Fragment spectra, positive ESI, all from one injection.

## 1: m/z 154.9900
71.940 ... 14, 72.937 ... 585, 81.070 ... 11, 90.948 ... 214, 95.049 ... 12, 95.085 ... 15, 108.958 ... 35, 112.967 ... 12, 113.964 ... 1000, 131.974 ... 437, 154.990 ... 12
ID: Likely inorganic or metal-containing ion. Elutes at 5.9 min.

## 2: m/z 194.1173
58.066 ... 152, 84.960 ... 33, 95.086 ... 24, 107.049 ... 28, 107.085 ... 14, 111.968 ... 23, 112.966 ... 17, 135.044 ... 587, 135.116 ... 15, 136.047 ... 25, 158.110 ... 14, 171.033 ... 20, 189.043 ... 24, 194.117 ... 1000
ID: [M]+ of C11H16NO2; best candidate, uncertain: (4-carboxyphenyl)methyl-trimethylazanium, C[N+](C)(C)Cc1ccc(C(=O)O)cc1. Elutes at 6.2 min.
Possible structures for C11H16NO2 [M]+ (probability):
(4-carboxyphenyl)methyl-trimethylazanium, C[N+](C)(C)Cc1ccc(C(=O)O)cc1 (0.56)
(3-carboxyphenyl)methyl-trimethylazanium, C[N+](C)(C)Cc1cccc(C(=O)O)c1 (0.06)
none of these (0.38)
Assigned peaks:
58.066: C3H8N+
95.086: C7H11+
107.049: C7H7O+
135.044: C8H7O2+
194.117: precursor

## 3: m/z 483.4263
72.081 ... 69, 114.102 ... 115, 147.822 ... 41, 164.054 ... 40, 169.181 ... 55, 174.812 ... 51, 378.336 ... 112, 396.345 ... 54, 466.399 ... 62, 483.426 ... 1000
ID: Best ion formula, uncertain: C27H55N4O3+. Elutes at 4.7 min.
Assigned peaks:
72.081: C4H10N+
114.102: C5H12N3+
378.336: C24H44NO2+
466.399: C27H52N3O3+
483.426: precursor

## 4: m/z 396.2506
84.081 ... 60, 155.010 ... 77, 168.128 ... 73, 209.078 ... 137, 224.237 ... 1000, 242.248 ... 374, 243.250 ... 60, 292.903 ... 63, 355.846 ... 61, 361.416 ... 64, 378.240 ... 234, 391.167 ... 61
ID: Likely formula C18H38NO6P ([M+H]+, ion C18H39NO6P+). Elutes at 5.4 min.
Assigned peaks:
84.081: C5H10N+
155.010: C3H8O5P+
224.237: C15H30N+
242.248: C15H32NO+
378.240: C18H37NO5P+

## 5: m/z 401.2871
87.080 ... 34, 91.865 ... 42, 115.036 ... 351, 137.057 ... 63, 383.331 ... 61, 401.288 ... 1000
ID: Likely formula C20H42O6 ([M+Na]+, ion C20H42NaO6+). This scan alone may not settle the call. Elutes at 6.0 min.
Assigned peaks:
87.080: C5H11O+
115.036: C3H8NaO3+
401.288: precursor

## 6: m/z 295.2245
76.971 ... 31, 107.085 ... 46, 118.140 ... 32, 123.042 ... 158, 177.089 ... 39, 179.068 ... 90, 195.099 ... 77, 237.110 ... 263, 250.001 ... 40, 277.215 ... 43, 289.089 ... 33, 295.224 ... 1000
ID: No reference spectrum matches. No confident formula. Mass differences fit H2O to 277.215. By mass alone: 107.085 C8H11+. Elutes at 6.0 min.

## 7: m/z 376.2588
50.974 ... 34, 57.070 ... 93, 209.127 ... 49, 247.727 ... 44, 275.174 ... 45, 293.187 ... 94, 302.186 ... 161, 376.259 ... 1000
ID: [M+H]+ of C21H33N3O3, probably CC(C)(C)C(=O)Nc1cc(NC(=O)C(C)(C)C)cc(NC(=O)C(C)(C)C)c1. Elutes at 5.3 min.

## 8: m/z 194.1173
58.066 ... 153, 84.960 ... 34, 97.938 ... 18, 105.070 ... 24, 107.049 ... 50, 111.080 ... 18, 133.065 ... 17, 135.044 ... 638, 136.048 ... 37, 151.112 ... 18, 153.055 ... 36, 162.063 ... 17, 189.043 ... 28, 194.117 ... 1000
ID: [M]+ of C11H16NO2; best candidate, uncertain: (4-carboxyphenyl)methyl-trimethylazanium, C[N+](C)(C)Cc1ccc(C(=O)O)cc1. Elutes at 5.2 min.
Possible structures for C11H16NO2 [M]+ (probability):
(4-carboxyphenyl)methyl-trimethylazanium, C[N+](C)(C)Cc1ccc(C(=O)O)cc1 (0.56)
(3-carboxyphenyl)methyl-trimethylazanium, C[N+](C)(C)Cc1cccc(C(=O)O)c1 (0.06)
none of these (0.38)
Assigned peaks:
58.066: C3H8N+
107.049: C7H7O+
135.044: C8H7O2+
194.117: precursor

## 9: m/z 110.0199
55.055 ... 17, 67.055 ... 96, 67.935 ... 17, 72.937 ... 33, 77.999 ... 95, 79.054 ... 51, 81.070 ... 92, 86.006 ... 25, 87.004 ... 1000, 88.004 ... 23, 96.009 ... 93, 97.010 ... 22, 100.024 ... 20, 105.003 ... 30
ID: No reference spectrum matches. No confident formula. Elutes at 5.3 min.

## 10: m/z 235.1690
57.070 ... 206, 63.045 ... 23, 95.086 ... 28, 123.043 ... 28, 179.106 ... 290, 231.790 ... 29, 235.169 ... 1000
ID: [M+H]+ of C15H22O2, probably 3,5-Ditert-butyl-4-hydroxybenzaldehyde, CC(C)(C)c1cc(C=O)cc(C(C)(C)C)c1O. Elutes at 6.2 min.
Possible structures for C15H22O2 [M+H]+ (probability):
3,5-Ditert-butyl-4-hydroxybenzaldehyde, CC(C)(C)c1cc(C=O)cc(C(C)(C)C)c1O (0.88)
3,5-Di-tert-butylsalicylaldehyde, CC(C)(C)c1cc(C=O)c(O)c(C(C)(C)C)c1 (0.06)
none of these (0.06)
Assigned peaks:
57.070: C4H9+ (piece *C(C)(C)C)
95.086: C7H11+
123.043: C7H7O2+
179.106: C11H15O2+ (piece *c1cc(C=O)cc(C(C)(C)C)c1O)
235.169: precursor

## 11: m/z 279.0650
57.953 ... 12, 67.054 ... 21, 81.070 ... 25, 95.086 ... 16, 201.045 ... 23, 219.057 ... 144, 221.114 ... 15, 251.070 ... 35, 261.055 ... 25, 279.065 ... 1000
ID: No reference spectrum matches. No confident formula. Mass differences fit H2O to 261.055, CO to 251.070. By mass alone: 95.086 C7H11+, 81.070 C6H9+, 67.054 C5H7+. Elutes at 4.8 min.

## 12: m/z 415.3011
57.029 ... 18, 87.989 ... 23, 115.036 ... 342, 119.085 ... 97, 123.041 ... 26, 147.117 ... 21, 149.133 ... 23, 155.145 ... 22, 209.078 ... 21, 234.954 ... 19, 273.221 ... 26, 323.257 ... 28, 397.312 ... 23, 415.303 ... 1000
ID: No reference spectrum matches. No confident formula. By mass alone: 149.133 C11H17+, 147.117 C11H15+, 119.085 C9H11+. Elutes at 6.4 min.

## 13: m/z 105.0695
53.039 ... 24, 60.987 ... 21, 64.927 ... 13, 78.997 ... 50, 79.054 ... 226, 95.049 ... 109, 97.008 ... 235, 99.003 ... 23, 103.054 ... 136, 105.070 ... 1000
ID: The ion is C8H9+. Elutes at 5.0 min.

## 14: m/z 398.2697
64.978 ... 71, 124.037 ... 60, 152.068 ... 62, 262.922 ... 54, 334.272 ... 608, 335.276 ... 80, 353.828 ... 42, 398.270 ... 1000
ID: Likely formula C20H41NO3S ([M+Na]+, ion C20H41NNaO3S+). Another ion of the same compound would help confirm this. Elutes at 6.2 min.
Assigned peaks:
124.037: C4H7NNaO2+
152.068: C6H11NNaO2+
334.272: C19H37NNaO2+
398.270: precursor

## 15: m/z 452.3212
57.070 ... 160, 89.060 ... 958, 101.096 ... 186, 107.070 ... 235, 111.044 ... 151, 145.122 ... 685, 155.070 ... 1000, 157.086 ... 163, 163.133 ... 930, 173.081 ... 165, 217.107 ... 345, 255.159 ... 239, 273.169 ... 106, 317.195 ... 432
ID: [M+NH4]+ of C22H42O8, probably Bis[2-(2-butoxyethoxy)ethyl] hexandioate, CCCCOCCOCCOC(=O)CCCCC(=O)OCCOCCOCCCC. Elutes at 6.3 min.
Possible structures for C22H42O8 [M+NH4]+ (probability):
Bis[2-(2-butoxyethoxy)ethyl] hexandioate, CCCCOCCOCCOC(=O)CCCCC(=O)OCCOCCOCCCC (0.71)
bis[2-(2-butoxyethoxy)ethyl] 2-propylpropanedioate, CCCCOCCOCCOC(=O)C(CCC)C(=O)OCCOCCOCCCC (0.03)
none of these (0.26)
Assigned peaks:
57.070: C4H9+ (piece *CCCC)
89.060: C4H9O2+
101.096: C6H13O+ (piece *CCOCCCC)
107.070: C4H11O3+
111.044: C6H7O2+
145.122: C8H17O2+ (piece *CCOCCOCCCC)
155.070: C8H11O3+
157.086: C8H13O3+
163.133: C8H19O3+ (piece *OCCOCCOCCCC)
173.081: C8H13O4+
217.107: C10H17O5+

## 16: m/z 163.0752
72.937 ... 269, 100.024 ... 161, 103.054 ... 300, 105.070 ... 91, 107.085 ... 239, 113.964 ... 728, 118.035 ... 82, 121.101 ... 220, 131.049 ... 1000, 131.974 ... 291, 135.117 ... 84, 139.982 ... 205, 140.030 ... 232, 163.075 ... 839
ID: The ion is C10H11O2+. Elutes at 4.8 min.

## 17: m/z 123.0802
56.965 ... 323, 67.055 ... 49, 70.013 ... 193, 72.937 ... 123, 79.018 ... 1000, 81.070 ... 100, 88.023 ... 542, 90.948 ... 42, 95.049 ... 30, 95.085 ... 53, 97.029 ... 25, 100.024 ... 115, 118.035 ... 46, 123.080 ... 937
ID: Likely formula C8H10O ([M+H]+, ion C8H11O+). Elutes at 5.2 min.

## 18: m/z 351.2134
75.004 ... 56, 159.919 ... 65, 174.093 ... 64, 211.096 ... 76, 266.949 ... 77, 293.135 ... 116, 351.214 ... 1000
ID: Best ion formula, uncertain: C18H32NaO5+. Another ion of the same compound would help confirm this. Elutes at 5.2 min.

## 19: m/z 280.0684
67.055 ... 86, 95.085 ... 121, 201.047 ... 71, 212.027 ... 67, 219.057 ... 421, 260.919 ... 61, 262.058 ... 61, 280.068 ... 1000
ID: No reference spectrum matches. No confident formula. Mass differences fit H2O to 262.058. By mass alone: 67.055 C5H7+. Elutes at 4.8 min.

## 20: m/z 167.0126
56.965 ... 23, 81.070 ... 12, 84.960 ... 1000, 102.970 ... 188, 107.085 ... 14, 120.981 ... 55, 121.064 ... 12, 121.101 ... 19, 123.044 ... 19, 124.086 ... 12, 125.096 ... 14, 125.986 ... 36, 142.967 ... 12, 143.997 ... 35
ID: Likely inorganic or metal-containing ion. Elutes at 5.2 min.

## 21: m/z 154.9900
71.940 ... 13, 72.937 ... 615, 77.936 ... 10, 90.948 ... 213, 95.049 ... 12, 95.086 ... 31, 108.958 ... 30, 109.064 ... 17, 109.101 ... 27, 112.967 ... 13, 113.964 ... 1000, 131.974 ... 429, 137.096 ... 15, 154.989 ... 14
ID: Likely inorganic or metal-containing ion. Elutes at 4.7 min.

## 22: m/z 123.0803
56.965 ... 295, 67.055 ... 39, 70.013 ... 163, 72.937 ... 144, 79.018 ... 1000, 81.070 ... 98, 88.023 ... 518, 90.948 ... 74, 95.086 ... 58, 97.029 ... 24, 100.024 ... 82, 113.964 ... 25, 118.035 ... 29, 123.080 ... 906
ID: Likely formula C8H10O ([M+H]+, ion C8H11O+). Elutes at 6.2 min.

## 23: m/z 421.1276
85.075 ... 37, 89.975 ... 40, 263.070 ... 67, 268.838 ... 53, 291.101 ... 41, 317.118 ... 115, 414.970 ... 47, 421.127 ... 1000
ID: [M+H]+ of C24H20O7, probably Glabratephrin, CC(=O)OC1C(C)(C)OC(=O)C12COc1ccc3c(=O)cc(-c4ccccc4)oc3c12. This scan alone may not settle the call. Elutes at 5.0 min.
Possible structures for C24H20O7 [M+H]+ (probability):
Glabratephrin, CC(=O)OC1C(C)(C)OC(=O)C12COc1ccc3c(=O)cc(-c4ccccc4)oc3c12 (0.73)
none of these (0.27)
Assigned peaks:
263.070: C17H11O3+
291.101: C19H15O3+
317.118: C21H17O3+
421.127: precursor

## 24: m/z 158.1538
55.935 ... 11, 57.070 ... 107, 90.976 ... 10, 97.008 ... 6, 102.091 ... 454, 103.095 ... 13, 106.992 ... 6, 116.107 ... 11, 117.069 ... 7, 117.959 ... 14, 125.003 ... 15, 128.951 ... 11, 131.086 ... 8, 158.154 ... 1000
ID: Likely formula C9H19NO ([M+H]+, ion C9H20NO+). This scan alone may not settle the call. Elutes at 4.6 min.
Possible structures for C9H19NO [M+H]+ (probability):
3-methyl-N-(2-methylpropyl)butanamide, CC(C)CNC(=O)CC(C)C (0.04)
N,N-dibutylformamide, CCCCN(C=O)CCCC (0.04)
N-(2-methylpropyl)pentanamide, CCCCC(=O)NCC(C)C (0.04)
none of these (0.88)
Assigned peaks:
57.070: C4H9+
102.091: C5H12NO+
158.154: precursor

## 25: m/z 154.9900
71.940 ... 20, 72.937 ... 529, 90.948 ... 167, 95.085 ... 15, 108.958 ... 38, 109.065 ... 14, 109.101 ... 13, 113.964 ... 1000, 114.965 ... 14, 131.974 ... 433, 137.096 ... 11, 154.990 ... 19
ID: Likely inorganic or metal-containing ion. Elutes at 5.4 min.

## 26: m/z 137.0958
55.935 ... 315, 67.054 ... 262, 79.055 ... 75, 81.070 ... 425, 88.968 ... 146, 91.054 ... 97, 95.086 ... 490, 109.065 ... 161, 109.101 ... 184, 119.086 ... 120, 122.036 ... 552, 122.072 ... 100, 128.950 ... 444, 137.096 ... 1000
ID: The ion is C9H13O+. Elutes at 5.5 min.
Assigned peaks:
67.054: C5H7+
79.055: C6H7+
81.070: C6H9+
91.054: C7H7+
95.086: C7H11+
109.065: C7H9O+
109.101: C8H13+
119.086: C9H11+
122.072: C8H10O+•
137.096: precursor

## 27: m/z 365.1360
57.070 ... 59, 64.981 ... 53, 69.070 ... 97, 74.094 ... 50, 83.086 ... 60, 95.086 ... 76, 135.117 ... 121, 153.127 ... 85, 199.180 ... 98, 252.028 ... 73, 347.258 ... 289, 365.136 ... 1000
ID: Best ion formula, uncertain: C20H22NaO5+. This scan alone may not settle the call. Elutes at 6.5 min.

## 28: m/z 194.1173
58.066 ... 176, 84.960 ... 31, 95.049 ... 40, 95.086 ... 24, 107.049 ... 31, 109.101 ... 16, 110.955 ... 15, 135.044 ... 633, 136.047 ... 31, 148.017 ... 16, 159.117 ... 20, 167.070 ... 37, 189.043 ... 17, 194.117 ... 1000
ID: [M]+ of C11H16NO2; best candidate, uncertain: (4-carboxyphenyl)methyl-trimethylazanium, C[N+](C)(C)Cc1ccc(C(=O)O)cc1. Elutes at 5.7 min.
Possible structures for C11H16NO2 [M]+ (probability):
(4-carboxyphenyl)methyl-trimethylazanium, C[N+](C)(C)Cc1ccc(C(=O)O)cc1 (0.56)
(3-carboxyphenyl)methyl-trimethylazanium, C[N+](C)(C)Cc1cccc(C(=O)O)c1 (0.06)
none of these (0.38)
Assigned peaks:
58.066: C3H8N+
95.049: C6H7O+
107.049: C7H7O+
135.044: C8H7O2+
194.117: precursor

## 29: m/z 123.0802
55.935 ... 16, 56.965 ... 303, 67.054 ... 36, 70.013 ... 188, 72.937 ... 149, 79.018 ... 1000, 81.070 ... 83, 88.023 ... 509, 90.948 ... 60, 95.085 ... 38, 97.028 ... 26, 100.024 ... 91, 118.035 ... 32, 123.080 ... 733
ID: Likely formula C8H10O ([M+H]+, ion C8H11O+). Elutes at 5.7 min.

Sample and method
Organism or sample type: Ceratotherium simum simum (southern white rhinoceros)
Mass spectrometer: Q Exactive
Preparation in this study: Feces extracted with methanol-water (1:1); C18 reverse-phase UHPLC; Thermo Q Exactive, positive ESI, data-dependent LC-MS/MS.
Health: healthy
Extract: methanol-water (1:1)
Material: feces
Sex: male
Method: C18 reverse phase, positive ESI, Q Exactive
Project: SD Zoo - Rhino fecal samples 2019
Repository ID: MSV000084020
